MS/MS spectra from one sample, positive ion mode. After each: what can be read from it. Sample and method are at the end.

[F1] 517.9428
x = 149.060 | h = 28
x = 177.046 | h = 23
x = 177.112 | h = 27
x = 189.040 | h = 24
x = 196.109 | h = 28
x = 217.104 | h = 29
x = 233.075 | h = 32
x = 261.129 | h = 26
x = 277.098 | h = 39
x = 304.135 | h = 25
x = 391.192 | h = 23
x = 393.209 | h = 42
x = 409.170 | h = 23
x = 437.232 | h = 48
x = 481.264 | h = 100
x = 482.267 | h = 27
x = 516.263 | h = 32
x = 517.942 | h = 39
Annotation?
No annotation. Eluted at 5.2 min.

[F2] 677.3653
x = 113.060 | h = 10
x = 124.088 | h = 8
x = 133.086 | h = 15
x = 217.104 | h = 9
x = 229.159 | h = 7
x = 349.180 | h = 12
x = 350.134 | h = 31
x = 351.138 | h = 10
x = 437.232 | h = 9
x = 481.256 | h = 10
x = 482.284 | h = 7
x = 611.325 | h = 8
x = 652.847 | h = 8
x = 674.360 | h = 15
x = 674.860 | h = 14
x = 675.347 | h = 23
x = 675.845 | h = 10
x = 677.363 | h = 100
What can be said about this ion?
Fragments with one fitting formula: 133.086 C6H13O3+, 113.060 C6H9O2+. Often a marker: 133.086 (polyethylene glycol unit); isomers are possible. Eluted at 4.9 min.

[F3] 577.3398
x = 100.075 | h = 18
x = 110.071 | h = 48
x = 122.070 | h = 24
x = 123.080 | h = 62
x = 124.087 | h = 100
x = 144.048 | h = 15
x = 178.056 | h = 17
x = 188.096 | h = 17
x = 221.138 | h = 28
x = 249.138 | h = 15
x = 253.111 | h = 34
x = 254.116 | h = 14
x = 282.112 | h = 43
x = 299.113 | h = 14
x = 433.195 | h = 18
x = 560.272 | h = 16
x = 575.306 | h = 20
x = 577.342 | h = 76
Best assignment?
Fragments with one fitting formula: 124.087 C6H10N3+, 110.071 C5H8N3+. Often a marker: 110.071 (histidine immonium); isomers are possible. Eluted at 6.8 min.

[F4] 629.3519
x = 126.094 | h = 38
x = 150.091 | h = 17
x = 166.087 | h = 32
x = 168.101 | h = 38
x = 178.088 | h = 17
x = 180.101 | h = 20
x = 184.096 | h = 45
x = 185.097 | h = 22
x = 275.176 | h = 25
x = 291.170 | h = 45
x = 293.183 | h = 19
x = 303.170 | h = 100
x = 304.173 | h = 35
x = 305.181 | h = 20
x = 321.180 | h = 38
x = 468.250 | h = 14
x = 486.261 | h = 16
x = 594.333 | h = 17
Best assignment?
Ion formula probably C33H49N4O8+. (p = 0.59). Eluted at 5.9 min.
Peak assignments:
- m/z 486.261 C28H38O7+•
- m/z 321.180 C17H25N2O4+
- m/z 305.181 C12H25N4O5+
- m/z 303.170 C17H23N2O3+
- m/z 291.170 C16H23N2O3+
- m/z 184.096 C9H14NO3+
- m/z 180.101 C10H14NO2+
- m/z 168.101 C9H14NO2+
- m/z 166.087 C9H12NO2+
- m/z 150.091 C9H12NO+

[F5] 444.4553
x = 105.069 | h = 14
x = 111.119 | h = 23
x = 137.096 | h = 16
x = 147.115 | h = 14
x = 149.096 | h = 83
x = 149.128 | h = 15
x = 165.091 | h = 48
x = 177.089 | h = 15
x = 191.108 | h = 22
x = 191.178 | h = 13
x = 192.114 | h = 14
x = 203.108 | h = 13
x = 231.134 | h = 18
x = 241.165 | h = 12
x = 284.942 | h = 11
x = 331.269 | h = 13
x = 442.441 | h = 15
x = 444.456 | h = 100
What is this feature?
Fragments with one fitting formula: 165.091 C10H13O2+, 149.128 C6H17N2O2+, 149.096 C10H13O+, 137.096 C9H13O+. Eluted at 12.2 min.

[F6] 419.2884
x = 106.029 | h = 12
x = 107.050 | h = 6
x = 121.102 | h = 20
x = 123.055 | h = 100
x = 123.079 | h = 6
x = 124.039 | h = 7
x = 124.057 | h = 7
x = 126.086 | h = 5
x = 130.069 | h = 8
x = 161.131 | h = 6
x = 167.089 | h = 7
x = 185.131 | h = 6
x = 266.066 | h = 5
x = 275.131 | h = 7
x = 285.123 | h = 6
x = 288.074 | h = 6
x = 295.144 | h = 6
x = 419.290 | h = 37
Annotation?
Fragments with one fitting formula: 124.039 C6H6NO2+, 123.055 C6H7N2O+. Eluted at 6.3 min.

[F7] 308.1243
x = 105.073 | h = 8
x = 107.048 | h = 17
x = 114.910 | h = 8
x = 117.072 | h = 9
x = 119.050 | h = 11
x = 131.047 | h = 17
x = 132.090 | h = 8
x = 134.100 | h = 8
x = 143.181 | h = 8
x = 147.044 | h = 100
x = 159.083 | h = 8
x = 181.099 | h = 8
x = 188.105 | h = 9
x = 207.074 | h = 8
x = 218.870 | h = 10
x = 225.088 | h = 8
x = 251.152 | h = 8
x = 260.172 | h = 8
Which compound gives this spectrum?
Ion formula probably C17H19NNaO3+. This scan alone may not settle the call. (p = 0.70). Eluted at 7.6 min.
Peak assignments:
- m/z 225.088 C13H14NaO2+ loss of C4H5NO
- m/z 188.105 C10H15NNaO+ loss of C7H4O2
- m/z 147.044 C9H7O2+ loss of C8H12NNaO
- m/z 131.047 C7H8NaO+ loss of C10H11NO2
- m/z 119.050 C8H7O+ loss of C9H12NNaO2
- m/z 107.048 C7H7O+

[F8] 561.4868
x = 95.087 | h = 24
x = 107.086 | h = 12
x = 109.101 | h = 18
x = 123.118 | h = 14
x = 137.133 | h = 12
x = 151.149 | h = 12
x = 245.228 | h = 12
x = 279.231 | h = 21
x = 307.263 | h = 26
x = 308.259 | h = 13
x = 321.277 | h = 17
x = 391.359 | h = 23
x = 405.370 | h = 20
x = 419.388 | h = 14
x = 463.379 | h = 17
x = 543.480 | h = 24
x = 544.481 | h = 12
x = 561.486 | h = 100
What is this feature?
Ion formula probably C36H65O4+. Eluted at 12.0 min.

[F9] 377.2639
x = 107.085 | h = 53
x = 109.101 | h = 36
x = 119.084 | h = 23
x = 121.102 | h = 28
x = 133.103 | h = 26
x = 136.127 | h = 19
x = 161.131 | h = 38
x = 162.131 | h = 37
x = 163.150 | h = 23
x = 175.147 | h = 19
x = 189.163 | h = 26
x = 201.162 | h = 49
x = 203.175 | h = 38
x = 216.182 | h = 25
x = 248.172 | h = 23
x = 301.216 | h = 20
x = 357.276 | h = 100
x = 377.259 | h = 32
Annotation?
Fragments with one fitting formula: 109.101 C8H13+. Eluted at 8.3 min.

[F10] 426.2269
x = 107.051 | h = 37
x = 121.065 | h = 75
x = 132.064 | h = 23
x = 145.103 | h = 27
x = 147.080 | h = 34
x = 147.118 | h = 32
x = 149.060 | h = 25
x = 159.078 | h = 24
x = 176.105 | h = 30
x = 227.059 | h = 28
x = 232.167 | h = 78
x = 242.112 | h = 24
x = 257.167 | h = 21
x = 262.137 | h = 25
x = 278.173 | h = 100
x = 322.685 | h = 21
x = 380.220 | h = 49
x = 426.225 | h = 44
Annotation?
Ion formula probably C25H32NO5+. This scan alone may not settle the call. Eluted at 7.5 min.

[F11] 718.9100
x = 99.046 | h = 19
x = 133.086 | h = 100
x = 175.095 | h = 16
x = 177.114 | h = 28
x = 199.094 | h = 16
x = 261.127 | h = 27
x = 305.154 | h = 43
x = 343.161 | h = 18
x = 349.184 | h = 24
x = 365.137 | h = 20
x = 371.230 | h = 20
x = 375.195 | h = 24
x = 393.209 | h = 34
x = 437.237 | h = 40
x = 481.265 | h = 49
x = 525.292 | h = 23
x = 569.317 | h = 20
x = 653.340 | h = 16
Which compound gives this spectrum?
Unknown. Eluted at 5.1 min.

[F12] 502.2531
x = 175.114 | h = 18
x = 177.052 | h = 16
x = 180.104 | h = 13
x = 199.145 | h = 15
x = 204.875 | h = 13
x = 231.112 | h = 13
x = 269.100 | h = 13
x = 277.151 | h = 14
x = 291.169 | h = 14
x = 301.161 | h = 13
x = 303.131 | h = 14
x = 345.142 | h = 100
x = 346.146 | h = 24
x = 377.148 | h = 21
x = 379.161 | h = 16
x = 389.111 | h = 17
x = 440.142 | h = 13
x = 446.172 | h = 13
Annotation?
Ion formula probably C26H36N3O7+. Another ion of the same compound would help confirm this. Eluted at 6.1 min.

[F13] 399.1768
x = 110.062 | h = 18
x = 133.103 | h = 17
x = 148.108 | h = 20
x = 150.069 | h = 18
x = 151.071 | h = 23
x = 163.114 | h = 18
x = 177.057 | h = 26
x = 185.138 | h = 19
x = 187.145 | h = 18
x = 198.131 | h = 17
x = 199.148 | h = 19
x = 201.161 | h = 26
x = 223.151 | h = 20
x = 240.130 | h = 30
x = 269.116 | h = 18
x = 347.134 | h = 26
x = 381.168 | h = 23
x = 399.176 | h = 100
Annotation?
Ion formula probably C21H28NaO6+. Some main peaks are unassigned, so the spectrum may be mixed. Eluted at 7.7 min.

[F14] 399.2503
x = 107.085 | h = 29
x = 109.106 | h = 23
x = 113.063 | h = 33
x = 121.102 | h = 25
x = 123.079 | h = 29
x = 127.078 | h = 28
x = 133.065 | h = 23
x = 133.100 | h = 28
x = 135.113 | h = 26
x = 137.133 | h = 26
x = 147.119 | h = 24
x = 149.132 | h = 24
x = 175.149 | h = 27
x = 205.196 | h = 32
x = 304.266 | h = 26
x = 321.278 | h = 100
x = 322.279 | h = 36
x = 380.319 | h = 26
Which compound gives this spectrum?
Fragments with one fitting formula: 135.113 C5H15N2O2+, 107.085 C8H11+. Eluted at 12.2 min.

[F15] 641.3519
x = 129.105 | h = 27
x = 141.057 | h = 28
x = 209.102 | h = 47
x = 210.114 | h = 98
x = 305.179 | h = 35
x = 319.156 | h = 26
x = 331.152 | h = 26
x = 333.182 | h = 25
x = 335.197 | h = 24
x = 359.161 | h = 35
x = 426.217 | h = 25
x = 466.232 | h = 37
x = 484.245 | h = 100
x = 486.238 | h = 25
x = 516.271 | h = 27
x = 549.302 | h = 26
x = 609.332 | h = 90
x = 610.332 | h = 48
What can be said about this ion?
Unassigned. Eluted at 5.8 min.

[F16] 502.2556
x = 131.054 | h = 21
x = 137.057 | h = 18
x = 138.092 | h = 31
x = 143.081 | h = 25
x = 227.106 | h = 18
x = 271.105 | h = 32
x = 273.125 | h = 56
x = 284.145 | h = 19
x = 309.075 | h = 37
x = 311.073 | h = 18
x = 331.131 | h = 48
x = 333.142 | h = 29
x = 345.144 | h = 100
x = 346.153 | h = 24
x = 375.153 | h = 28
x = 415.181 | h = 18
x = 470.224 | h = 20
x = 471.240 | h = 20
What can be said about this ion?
Fragments with one fitting formula: 143.081 C6H11N2O2+, 138.092 C8H12NO+. Eluted at 5.6 min.

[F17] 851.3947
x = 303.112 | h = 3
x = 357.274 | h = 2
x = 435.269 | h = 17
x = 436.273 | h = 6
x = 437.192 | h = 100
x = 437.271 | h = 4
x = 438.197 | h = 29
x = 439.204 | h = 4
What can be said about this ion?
Ion formula probably C48H60NaO12+. Eluted at 8.6 min.

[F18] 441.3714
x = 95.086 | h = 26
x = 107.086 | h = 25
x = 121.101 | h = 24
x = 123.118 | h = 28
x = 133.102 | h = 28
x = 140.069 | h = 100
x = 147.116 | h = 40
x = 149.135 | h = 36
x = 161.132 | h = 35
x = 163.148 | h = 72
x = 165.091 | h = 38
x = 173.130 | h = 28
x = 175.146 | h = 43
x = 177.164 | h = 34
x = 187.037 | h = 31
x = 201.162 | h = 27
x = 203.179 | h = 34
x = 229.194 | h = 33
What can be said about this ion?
The ion is C30H49O2+. Eluted at 10.6 min.

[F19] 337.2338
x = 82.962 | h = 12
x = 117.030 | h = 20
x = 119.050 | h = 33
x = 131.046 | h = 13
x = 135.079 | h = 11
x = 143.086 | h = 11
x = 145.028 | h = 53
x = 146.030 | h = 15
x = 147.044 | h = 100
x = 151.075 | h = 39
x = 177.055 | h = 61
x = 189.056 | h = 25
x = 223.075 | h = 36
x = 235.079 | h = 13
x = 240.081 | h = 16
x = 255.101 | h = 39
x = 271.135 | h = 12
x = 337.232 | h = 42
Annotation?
Not annotated. Eluted at 8.6 min.

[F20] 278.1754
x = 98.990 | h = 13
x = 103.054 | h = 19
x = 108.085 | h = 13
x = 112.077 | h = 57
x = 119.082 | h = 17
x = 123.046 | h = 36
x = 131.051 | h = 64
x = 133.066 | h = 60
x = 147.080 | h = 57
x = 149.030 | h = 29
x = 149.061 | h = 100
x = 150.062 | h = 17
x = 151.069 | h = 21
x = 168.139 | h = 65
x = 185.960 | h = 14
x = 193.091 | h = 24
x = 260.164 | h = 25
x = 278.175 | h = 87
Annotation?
Fragments with one fitting formula: 168.139 C10H18NO+, 147.080 C10H11O+, 103.054 C8H7+. Eluted at 5.6 min.

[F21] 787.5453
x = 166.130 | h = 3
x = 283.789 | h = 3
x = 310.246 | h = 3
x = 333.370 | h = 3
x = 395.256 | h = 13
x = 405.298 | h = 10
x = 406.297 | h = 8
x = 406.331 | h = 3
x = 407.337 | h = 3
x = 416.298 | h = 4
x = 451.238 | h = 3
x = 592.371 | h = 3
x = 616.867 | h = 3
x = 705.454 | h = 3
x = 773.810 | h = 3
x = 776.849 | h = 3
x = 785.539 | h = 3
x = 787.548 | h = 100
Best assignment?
Ion formula probably C48H76NaO7+. Another ion of the same compound would help confirm this. Eluted at 12.8 min.

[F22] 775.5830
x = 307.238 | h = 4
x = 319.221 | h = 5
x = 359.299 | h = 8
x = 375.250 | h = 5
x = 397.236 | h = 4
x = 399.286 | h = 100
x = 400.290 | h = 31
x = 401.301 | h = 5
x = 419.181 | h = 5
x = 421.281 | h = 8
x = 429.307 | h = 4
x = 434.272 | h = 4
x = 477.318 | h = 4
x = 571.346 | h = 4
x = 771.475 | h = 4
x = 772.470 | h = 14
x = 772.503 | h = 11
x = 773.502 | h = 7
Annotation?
Ion formula probably C48H80NaO6+. (p = 0.77). Eluted at 10.1 min.
Peak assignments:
- m/z 477.318 C26H46NaO6+
- m/z 399.286 C24H40NaO3+
- m/z 375.250 C21H36NaO4+

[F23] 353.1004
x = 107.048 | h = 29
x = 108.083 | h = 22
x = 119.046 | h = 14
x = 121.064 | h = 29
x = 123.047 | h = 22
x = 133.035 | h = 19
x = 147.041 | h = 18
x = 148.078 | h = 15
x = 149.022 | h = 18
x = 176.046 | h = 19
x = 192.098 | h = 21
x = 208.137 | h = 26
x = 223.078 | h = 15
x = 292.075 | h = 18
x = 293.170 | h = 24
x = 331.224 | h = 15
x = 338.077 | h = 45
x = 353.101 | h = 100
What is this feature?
Ion formula probably C20H17O6+. This scan alone may not settle the call. Some main peaks are unassigned, so the spectrum may be mixed. Eluted at 6.0 min.

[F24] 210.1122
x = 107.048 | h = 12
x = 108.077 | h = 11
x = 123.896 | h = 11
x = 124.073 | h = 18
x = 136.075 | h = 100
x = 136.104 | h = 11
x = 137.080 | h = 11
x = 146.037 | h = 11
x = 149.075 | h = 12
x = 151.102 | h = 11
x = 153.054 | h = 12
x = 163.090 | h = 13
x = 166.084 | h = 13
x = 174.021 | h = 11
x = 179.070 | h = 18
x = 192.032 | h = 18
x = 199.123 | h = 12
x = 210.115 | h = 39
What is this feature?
The ion is C11H16NO3+. This scan alone may not settle the call. Eluted at 4.8 min.

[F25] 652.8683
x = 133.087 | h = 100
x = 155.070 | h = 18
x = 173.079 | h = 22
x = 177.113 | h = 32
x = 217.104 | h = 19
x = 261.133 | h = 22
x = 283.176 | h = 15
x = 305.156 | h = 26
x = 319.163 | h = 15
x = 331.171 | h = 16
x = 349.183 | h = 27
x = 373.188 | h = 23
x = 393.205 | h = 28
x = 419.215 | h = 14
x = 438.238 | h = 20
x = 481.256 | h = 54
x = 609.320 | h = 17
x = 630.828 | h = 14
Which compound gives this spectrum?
Fragments with one fitting formula: 155.070 C8H11O3+. Eluted at 4.9 min.

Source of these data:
Sample origin: Homo sapiens
Acquired on: maXis
Study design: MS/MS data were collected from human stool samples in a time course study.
Method: maXis instrument, MS/MS
Material: stool
Study: Human Stool Study from Human Stool
Accession: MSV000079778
